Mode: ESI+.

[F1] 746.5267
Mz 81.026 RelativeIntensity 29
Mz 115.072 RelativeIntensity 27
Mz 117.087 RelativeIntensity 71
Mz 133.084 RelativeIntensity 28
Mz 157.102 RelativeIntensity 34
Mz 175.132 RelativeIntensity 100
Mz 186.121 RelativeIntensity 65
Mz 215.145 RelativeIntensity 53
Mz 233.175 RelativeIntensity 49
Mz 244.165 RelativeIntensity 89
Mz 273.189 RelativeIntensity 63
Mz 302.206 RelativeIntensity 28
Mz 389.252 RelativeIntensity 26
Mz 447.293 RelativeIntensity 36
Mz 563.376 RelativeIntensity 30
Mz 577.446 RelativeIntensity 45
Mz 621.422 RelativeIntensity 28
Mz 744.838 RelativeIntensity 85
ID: Ion formula probably C36H76NO14+. This spectrum alone may not be enough to confirm it. RT = 364 s

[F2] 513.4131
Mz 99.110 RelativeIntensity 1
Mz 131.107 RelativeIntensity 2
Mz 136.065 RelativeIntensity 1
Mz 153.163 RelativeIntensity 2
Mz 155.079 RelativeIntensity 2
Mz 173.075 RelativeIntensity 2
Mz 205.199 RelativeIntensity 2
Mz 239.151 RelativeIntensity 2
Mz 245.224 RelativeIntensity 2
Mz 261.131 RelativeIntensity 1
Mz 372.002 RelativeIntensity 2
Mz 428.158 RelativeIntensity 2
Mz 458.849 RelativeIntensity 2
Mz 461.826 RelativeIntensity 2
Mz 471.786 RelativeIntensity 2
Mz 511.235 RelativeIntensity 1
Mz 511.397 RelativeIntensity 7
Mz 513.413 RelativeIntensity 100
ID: Ion formula probably C28H58NaO6+. Another ion of the same compound would help confirm this. RT = 365 s

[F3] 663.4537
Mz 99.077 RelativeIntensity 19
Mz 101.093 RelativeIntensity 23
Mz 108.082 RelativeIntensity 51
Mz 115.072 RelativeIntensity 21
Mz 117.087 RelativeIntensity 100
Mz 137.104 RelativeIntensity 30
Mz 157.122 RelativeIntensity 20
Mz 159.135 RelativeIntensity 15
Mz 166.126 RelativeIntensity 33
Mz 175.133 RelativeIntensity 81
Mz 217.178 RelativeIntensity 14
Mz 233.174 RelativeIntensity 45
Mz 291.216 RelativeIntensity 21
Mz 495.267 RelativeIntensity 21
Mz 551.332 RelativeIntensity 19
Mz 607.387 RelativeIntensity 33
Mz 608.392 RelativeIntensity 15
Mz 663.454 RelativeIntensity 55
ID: The ion is C42H64O4P+. This scan alone may not settle the call. Much of the strong signal is not assigned to this ion. RT = 377 s

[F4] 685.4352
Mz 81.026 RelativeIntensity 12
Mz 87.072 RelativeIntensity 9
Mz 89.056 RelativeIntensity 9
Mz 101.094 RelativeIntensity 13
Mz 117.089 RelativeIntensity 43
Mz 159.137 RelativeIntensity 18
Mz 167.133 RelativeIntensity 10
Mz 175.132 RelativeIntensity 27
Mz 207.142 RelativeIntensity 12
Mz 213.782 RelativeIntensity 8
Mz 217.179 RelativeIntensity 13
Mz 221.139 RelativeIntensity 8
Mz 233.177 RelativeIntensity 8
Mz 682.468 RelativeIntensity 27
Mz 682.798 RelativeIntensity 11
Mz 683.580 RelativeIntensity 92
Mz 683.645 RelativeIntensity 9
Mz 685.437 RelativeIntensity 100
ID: The ion is C42H63NaO4P+. Another ion of the same compound would help confirm this. Much of the strong signal is not assigned to this ion. RT = 378 s

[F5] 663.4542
Mz 99.077 RelativeIntensity 10
Mz 101.092 RelativeIntensity 8
Mz 108.083 RelativeIntensity 19
Mz 115.071 RelativeIntensity 10
Mz 117.087 RelativeIntensity 41
Mz 137.105 RelativeIntensity 9
Mz 166.126 RelativeIntensity 13
Mz 175.132 RelativeIntensity 27
Mz 233.175 RelativeIntensity 16
Mz 291.217 RelativeIntensity 8
Mz 439.204 RelativeIntensity 10 ion C26H32O4P+
Mz 495.266 RelativeIntensity 32 ion C30H40O4P+
Mz 496.269 RelativeIntensity 12
Mz 551.328 RelativeIntensity 42 ion C34H48O4P+
Mz 552.331 RelativeIntensity 15
Mz 607.391 RelativeIntensity 50 ion C38H56O4P+
Mz 608.392 RelativeIntensity 22
Mz 663.455 RelativeIntensity 100 ion C42H64O4P+ (precursor)
ID: Tentatively Tris(2,4-di-tert-butylphenyl)phosphate, CC(C)(C)c1ccc(OP(=O)(Oc2ccc(C(C)(C)C)cc2C(C)(C)C)Oc2ccc(C(C)(C)C)cc2C(C)(C)C)c(C(C)(C)C)c1 (C42H63O4P, [M+H]+). Likely class: Organic phosphoric acids and derivatives. (p = 0.52). RT = 378 s.
Structure candidates for C42H63O4P [M+H]+, most likely first: 52% Tris(2,4-di-tert-butylphenyl)phosphate, CC(C)(C)c1ccc(OP(=O)(Oc2ccc(C(C)(C)C)cc2C(C)(C)C)Oc2ccc(C(C)(C)C)cc2C(C)(C)C)c(C(C)(C)C)c1; 6% tris(2,6-ditert-butylphenyl) phosphate, CC(C)(C)c1cccc(C(C)(C)C)c1OP(=O)(Oc1c(C(C)(C)C)cccc1C(C)(C)C)Oc1c(C(C)(C)C)cccc1C(C)(C)C; 42% not listed

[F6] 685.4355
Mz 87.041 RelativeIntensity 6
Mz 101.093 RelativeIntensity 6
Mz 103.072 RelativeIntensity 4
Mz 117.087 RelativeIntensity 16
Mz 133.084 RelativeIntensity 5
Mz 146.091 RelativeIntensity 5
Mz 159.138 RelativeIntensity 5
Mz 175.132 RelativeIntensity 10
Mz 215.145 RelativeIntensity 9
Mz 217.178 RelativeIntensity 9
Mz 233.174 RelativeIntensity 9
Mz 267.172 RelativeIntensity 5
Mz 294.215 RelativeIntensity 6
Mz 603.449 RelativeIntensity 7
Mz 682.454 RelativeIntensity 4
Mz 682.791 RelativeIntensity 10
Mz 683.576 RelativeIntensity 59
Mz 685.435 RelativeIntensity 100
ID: The ion is C42H63NaO4P+. Another ion of the same compound would help confirm this. RT = 378 s

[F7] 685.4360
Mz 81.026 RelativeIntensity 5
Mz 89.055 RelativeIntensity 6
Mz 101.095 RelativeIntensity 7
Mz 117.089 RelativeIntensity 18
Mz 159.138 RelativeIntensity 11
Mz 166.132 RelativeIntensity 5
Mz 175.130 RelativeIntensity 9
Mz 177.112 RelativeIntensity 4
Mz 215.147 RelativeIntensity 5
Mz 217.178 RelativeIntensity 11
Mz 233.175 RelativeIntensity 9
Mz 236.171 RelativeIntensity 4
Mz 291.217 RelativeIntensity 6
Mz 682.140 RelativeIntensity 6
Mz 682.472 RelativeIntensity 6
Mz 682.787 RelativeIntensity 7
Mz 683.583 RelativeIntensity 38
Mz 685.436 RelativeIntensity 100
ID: The ion is C42H63NaO4P+. Another ion of the same compound would help confirm this. RT = 379 s

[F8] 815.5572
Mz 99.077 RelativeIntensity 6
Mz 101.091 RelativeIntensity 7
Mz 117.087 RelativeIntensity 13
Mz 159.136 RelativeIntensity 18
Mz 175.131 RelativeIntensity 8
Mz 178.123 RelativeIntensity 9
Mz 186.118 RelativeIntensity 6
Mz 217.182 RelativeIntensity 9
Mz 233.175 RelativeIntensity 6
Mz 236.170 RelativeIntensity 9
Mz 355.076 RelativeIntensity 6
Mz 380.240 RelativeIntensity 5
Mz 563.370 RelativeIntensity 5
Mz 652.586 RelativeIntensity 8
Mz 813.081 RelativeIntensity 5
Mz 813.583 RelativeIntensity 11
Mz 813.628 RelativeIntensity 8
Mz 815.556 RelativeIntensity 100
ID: Ion formula probably C46H81NaO8P+. Another ion of the same compound would help confirm this. RT = 381 s

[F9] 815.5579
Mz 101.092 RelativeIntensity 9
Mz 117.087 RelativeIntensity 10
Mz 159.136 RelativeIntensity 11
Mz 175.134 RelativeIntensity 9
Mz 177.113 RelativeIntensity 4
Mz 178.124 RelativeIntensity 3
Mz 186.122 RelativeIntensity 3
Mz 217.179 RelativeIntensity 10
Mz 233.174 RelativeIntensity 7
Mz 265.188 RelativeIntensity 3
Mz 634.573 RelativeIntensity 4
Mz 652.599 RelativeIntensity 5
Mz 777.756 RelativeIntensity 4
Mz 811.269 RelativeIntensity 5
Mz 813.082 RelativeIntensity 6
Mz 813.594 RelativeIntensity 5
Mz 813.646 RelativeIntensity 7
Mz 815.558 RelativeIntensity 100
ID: Ion formula probably C46H81NaO8P+. Another ion of the same compound would help confirm this. RT = 381 s

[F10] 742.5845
Mz 87.039 RelativeIntensity 22
Mz 101.091 RelativeIntensity 33
Mz 117.087 RelativeIntensity 72
Mz 159.135 RelativeIntensity 45
Mz 175.132 RelativeIntensity 100 ion C9H19O3+
Mz 207.147 RelativeIntensity 20
Mz 233.177 RelativeIntensity 36
Mz 262.252 RelativeIntensity 59 ion C18H32N+
Mz 263.254 RelativeIntensity 22
Mz 280.264 RelativeIntensity 18 ion C18H34NO+
Mz 299.062 RelativeIntensity 55
Mz 359.028 RelativeIntensity 43
Mz 544.506 RelativeIntensity 69 ion C36H66NO2+
Mz 545.512 RelativeIntensity 23
Mz 562.518 RelativeIntensity 65 ion C36H68NO3+
Mz 563.520 RelativeIntensity 75 ion C40H67O+
Mz 724.570 RelativeIntensity 79 ion C42H78NO8+
Mz 725.570 RelativeIntensity 66
ID: Ion formula probably C42H80NO9+. Likely class: Sphingolipids. (p = 0.80). RT = 387 s

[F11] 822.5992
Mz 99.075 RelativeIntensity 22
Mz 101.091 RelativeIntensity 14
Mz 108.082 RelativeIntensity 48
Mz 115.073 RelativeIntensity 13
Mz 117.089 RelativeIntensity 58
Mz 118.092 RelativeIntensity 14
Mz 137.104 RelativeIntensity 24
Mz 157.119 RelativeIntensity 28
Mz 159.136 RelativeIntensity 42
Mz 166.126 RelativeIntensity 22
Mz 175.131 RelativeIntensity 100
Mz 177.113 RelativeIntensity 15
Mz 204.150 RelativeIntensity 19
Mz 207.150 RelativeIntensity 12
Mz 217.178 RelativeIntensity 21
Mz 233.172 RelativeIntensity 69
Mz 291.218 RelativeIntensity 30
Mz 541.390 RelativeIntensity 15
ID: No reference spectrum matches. No formula scored well. Small ions: 108.082 C7H10N+. RT = 389 s

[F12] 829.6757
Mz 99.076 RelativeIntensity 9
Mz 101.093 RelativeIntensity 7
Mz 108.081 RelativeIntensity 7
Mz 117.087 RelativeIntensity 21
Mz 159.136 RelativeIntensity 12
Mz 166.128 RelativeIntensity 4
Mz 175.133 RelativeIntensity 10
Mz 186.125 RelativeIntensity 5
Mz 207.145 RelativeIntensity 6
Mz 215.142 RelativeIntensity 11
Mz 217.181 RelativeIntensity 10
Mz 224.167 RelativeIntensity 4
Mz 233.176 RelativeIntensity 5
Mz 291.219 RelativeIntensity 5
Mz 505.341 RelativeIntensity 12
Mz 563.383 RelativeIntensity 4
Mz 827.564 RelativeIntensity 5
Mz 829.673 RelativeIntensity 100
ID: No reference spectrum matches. No formula scored well. Small ions: 108.081 C7H10N+. RT = 397 s

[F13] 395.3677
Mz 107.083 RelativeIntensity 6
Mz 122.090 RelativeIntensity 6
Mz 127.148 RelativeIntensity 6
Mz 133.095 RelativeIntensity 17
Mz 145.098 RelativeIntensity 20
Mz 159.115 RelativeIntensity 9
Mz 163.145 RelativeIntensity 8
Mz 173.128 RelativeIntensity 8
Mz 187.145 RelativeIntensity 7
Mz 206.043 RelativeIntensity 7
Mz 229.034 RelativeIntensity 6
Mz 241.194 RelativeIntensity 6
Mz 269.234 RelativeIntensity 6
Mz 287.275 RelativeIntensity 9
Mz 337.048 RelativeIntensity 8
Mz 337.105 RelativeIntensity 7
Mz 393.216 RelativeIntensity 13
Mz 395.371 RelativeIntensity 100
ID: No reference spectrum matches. No formula scored well. Small ions: 127.148 C9H19+. RT = 402 s

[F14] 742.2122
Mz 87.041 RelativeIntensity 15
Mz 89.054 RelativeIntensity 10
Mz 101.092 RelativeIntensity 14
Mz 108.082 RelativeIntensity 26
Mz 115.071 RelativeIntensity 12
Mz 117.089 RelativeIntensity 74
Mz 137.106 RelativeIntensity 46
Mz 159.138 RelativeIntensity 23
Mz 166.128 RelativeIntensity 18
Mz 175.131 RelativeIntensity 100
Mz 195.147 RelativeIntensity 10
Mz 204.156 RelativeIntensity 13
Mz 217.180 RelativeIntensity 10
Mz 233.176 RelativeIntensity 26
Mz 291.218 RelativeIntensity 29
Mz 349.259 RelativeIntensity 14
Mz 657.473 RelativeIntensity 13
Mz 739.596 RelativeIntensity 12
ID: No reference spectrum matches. No formula scored well. RT = 407 s

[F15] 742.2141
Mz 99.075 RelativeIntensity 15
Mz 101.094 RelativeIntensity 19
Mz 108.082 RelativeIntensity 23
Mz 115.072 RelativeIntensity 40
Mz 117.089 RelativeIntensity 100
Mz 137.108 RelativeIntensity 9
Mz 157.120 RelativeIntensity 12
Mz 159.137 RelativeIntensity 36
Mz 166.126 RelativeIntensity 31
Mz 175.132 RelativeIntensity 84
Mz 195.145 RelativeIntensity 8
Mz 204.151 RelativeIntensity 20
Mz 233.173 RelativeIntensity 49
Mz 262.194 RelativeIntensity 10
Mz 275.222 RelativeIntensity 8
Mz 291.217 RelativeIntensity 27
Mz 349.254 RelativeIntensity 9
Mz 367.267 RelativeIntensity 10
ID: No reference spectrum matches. No formula scored well. Small ions: 137.108 C8H13N2+, 108.082 C7H10N+. RT = 409 s

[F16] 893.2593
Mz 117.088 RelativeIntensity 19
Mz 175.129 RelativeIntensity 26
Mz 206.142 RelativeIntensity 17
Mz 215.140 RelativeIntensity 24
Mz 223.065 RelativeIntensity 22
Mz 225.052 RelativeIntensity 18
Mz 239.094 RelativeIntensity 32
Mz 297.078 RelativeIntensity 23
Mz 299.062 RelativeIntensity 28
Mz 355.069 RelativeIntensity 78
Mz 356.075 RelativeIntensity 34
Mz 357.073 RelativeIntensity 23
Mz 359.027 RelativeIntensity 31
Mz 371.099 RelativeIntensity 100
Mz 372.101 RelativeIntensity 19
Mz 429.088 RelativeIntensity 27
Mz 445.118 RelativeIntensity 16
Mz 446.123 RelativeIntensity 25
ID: Likely siloxane background ion. This scan alone may not settle the call. (p = 0.93). RT = 410 s

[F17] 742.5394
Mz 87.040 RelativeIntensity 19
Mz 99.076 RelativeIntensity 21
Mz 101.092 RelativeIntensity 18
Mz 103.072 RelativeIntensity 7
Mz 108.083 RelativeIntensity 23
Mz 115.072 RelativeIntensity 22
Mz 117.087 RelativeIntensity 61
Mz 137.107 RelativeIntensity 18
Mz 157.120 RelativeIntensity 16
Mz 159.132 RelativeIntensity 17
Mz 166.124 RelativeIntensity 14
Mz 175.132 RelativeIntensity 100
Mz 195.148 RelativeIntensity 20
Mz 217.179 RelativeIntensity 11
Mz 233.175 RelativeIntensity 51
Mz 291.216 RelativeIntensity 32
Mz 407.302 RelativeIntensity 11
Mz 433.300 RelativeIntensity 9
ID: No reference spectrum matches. No formula scored well. Small ions: 137.107 C8H13N2+. RT = 416 s

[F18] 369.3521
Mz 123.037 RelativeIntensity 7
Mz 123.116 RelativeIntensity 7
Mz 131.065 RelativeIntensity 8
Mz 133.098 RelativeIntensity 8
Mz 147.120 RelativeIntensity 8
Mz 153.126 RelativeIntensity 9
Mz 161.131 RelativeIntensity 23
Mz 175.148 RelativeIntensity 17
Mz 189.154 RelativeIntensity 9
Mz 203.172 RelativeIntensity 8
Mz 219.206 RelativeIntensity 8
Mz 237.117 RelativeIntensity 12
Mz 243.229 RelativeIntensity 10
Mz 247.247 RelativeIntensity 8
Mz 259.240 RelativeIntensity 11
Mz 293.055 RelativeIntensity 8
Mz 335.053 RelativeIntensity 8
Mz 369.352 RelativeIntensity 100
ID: The ion is C27H45+. This scan alone may not settle the call. RT = 417 s

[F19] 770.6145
Mz 99.077 RelativeIntensity 26
Mz 101.094 RelativeIntensity 50
Mz 103.074 RelativeIntensity 36 ion C5H11O2+
Mz 117.089 RelativeIntensity 77 ion C6H13O2+
Mz 159.140 RelativeIntensity 57
Mz 161.114 RelativeIntensity 31
Mz 175.133 RelativeIntensity 100 ion C9H19O3+
Mz 204.153 RelativeIntensity 32
Mz 215.152 RelativeIntensity 30
Mz 233.177 RelativeIntensity 58
Mz 262.252 RelativeIntensity 54 ion C18H32N+
Mz 263.257 RelativeIntensity 27
Mz 291.219 RelativeIntensity 48
Mz 572.537 RelativeIntensity 45 ion C38H70NO2+
Mz 590.560 RelativeIntensity 34 ion C42H72N+
Mz 591.552 RelativeIntensity 37 ion C42H71O+
Mz 752.602 RelativeIntensity 86 ion C44H82NO8+
Mz 753.596 RelativeIntensity 40
ID: Ion formula probably C44H84NO9+. (p = 0.75). RT = 417 s

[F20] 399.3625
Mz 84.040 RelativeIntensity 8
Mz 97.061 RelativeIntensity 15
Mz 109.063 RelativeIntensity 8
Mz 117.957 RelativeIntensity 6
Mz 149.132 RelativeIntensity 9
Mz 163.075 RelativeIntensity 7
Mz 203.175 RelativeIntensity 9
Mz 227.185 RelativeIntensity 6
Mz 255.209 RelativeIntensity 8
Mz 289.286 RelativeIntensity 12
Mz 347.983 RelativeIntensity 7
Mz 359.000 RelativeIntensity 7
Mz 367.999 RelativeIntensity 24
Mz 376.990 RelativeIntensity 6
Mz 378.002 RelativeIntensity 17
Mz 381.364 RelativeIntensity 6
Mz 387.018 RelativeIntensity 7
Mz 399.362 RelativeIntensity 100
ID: Ion formula probably C28H47O+. This scan alone may not settle the call. RT = 417 s

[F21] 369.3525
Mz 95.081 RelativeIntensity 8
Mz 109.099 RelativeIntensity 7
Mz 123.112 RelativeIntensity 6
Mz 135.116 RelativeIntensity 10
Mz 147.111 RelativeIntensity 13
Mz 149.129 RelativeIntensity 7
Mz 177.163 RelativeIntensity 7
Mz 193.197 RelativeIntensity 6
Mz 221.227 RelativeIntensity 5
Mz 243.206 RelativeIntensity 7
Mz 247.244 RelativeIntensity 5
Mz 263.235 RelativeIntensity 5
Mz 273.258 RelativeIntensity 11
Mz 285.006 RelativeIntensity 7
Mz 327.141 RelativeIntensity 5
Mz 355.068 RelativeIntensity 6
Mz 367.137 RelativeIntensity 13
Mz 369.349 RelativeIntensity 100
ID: Ion formula probably C27H45+. RT = 418 s

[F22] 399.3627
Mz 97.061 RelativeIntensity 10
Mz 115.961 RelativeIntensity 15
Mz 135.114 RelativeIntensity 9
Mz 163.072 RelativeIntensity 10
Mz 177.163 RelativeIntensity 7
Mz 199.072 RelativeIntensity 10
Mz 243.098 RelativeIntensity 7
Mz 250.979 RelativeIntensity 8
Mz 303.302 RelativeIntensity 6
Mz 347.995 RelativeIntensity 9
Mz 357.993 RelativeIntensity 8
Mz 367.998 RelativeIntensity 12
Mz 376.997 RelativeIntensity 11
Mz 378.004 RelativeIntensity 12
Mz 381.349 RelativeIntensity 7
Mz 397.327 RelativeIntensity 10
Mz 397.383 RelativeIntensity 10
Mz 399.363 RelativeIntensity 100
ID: Ion formula probably C28H47O+. This scan alone may not settle the call. RT = 418 s

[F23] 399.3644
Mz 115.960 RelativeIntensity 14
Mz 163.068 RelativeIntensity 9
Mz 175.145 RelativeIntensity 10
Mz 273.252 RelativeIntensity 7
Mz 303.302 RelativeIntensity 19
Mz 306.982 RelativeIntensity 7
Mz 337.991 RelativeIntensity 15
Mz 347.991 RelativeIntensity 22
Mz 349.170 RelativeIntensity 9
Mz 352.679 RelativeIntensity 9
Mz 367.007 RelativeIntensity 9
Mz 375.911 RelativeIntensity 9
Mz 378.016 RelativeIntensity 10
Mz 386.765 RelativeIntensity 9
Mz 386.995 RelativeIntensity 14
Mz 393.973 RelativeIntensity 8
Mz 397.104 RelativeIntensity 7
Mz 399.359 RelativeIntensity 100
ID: Ion formula probably C28H47O+. This scan alone may not settle the call. RT = 419 s

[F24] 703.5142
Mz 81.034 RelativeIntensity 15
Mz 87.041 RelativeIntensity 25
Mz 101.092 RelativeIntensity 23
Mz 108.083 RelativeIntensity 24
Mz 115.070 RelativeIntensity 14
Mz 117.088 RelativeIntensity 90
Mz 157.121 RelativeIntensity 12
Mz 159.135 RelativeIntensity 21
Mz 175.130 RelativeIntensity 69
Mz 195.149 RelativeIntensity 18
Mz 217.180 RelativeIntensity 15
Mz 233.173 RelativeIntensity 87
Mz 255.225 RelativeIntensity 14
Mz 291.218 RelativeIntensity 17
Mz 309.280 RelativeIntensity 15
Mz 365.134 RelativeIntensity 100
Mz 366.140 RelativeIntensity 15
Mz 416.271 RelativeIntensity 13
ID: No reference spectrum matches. No formula scored well. RT = 423 s

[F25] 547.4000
Mz 89.055 RelativeIntensity 6
Mz 111.113 RelativeIntensity 9
Mz 113.128 RelativeIntensity 12
Mz 114.141 RelativeIntensity 6
Mz 193.011 RelativeIntensity 33 ion C9H5O5+
Mz 193.774 RelativeIntensity 6
Mz 276.119 RelativeIntensity 6
Mz 298.351 RelativeIntensity 7
Mz 305.139 RelativeIntensity 100 ion C17H21O5+
Mz 306.142 RelativeIntensity 14
Mz 323.148 RelativeIntensity 27 ion C17H23O6+
Mz 368.681 RelativeIntensity 5
Mz 390.258 RelativeIntensity 6
Mz 403.212 RelativeIntensity 5
Mz 451.411 RelativeIntensity 5
Mz 487.995 RelativeIntensity 6
Mz 494.003 RelativeIntensity 7
Mz 526.913 RelativeIntensity 6
ID: Tentatively Tris(2-ethylhexyl)trimellitate, CCCCC(CC)COC(=O)c1ccc(C(=O)OCC(CC)CCCC)c(C(=O)OCC(CC)CCCC)c1 or a related isomer (C33H54O6, [M+H]+). Likely class: Benzene and substituted derivatives. (p = 0.58). RT = 430 s.
Structure candidates for C33H54O6 [M+H]+, most likely first: 32% Tris(2-ethylhexyl)trimellitate, CCCCC(CC)COC(=O)c1ccc(C(=O)OCC(CC)CCCC)c(C(=O)OCC(CC)CCCC)c1; 19% trioctyl benzene-1,2,4-tricarboxylate, CCCCCCCCOC(=O)c1ccc(C(=O)OCCCCCCCC)c(C(=O)OCCCCCCCC)c1; 6% tris(2-methylheptyl) benzene-1,2,4-tricarboxylate, CCCCCC(C)COC(=O)c1ccc(C(=O)OCC(C)CCCCC)c(C(=O)OCC(C)CCCCC)c1; 3% CCCCCC(C)COC(=O)c1ccc(C(=O)OCCC(C)CCCC)c(C(=O)OCCCCC(C)CC)c1; 40% not listed

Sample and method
Sample origin: Homo sapiens
Instrument: maXis
Clinical group: healthy
Material: skin
Title: DrugMetabolism
Keywords: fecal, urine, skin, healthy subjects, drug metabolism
